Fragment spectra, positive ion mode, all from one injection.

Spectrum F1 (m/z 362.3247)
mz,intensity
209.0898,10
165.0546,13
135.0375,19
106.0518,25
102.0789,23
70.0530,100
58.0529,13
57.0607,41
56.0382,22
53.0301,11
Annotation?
Best ion formula, uncertain: C20H44NO4+. This scan alone may not settle the call. Some main peaks are unassigned, so the spectrum may be mixed. tR 2.1 min.

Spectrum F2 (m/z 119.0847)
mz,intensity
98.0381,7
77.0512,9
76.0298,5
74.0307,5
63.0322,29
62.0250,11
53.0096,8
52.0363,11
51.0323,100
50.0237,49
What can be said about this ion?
Composition C9H11+; not identified further. This scan alone may not settle the call. Some main peaks are unassigned, so the spectrum may be mixed. tR 2.2 min.

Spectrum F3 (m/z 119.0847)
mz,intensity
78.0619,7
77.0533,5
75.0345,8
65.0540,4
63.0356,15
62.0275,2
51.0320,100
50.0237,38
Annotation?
Composition C9H11+; not identified further. This scan alone may not settle the call. Some main peaks are unassigned, so the spectrum may be mixed. tR 2.2 min.

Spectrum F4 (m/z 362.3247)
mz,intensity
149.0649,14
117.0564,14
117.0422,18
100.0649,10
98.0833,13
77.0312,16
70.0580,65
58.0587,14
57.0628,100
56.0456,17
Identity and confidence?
Best ion formula, uncertain: C20H44NO4+. This scan alone may not settle the call. Some main peaks are unassigned, so the spectrum may be mixed. tR 2.1 min.

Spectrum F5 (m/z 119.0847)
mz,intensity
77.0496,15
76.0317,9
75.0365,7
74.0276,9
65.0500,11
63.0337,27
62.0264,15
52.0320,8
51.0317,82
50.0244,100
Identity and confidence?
Composition C9H11+; not identified further. This scan alone may not settle the call. Some main peaks are unassigned, so the spectrum may be mixed. tR 2.2 min.

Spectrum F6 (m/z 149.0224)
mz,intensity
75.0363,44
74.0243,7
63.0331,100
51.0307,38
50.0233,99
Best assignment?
Best ion formula, uncertain: C8H5O3+. This scan alone may not settle the call. Some main peaks are unassigned, so the spectrum may be mixed. tR 2.1 min.

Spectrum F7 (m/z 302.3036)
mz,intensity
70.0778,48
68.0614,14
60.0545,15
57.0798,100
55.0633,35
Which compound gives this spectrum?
Best ion formula, uncertain: C18H40NO2+. This scan alone may not settle the call. Some main peaks are unassigned, so the spectrum may be mixed. tR 2.2 min.

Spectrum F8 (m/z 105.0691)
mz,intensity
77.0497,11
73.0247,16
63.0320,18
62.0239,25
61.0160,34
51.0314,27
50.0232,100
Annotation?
Best ion formula, uncertain: C8H9+. Some main peaks are unassigned, so the spectrum may be mixed. tR 2.1 min.

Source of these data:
Source: Antarctic bacteria
Instrument: Agilent QTOF
Study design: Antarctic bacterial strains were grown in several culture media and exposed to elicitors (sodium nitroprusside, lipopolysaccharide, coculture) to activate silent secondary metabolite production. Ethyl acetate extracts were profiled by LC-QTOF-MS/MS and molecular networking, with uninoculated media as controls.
Medium: ES
Project: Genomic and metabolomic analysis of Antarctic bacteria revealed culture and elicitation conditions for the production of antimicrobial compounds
